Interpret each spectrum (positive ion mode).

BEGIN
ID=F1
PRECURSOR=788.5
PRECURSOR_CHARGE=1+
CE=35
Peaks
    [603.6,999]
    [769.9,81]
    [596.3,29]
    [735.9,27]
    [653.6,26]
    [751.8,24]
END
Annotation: C42H79NO10P+; most likely C42H78NO10P as [M+H]+. No structure assigned. A better scan would help confirm this. Confidence 0.70. Retention 66.3 min.

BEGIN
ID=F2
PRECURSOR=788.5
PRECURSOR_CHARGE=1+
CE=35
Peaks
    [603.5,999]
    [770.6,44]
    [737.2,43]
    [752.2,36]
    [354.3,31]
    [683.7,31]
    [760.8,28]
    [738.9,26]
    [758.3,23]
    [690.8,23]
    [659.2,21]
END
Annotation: Best ion formula, uncertain: C42H79NO10P+. A better scan would help confirm this. Confidence 0.74. Retention 66.3 min.

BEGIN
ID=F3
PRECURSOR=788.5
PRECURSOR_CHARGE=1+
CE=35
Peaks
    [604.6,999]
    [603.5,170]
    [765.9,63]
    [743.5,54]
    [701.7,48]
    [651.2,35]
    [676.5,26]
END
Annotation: Best ion formula, uncertain: C42H79NO10P+. Retention 66.3 min.

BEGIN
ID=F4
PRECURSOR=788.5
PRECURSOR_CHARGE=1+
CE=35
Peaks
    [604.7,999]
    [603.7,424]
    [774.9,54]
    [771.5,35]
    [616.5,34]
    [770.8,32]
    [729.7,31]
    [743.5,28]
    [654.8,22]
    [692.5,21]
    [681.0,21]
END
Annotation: Best ion formula, uncertain: C42H79NO10P+. A better scan would help confirm this. Retention 66.4 min.

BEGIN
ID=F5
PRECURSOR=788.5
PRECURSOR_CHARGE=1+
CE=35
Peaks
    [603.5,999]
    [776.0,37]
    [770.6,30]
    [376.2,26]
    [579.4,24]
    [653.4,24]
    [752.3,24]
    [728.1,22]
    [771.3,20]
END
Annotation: Best ion formula, uncertain: C42H79NO10P+. A better scan would help confirm this. Retention 66.6 min.

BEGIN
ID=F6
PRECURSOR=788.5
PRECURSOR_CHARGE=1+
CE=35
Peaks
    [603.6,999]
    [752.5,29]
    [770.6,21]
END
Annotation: Best ion formula, uncertain: C42H79NO10P+. Confidence 0.65. Retention 66.7 min.

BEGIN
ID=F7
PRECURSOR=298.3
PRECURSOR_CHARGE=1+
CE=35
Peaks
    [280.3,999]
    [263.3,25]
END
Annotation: Best ion formula, uncertain: C18H36NO2+. A better scan would help confirm this. Retention 66.7 min.

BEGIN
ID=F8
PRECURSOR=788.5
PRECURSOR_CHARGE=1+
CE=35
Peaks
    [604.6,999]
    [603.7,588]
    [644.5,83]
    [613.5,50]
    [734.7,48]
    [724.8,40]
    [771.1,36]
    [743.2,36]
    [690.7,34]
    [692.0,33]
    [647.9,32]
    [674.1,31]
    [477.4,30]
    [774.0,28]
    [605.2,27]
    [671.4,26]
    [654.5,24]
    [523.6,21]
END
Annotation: Best ion formula, uncertain: C42H79NO10P+. A better scan would help confirm this. Retention 66.8 min.

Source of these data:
Listed for the study as a whole: food metagenome, blank sample
Acquired on: LTQ-FT (Thermo Fisher Scientific)
Sample: organism: food metagenome; food: Bread
Project: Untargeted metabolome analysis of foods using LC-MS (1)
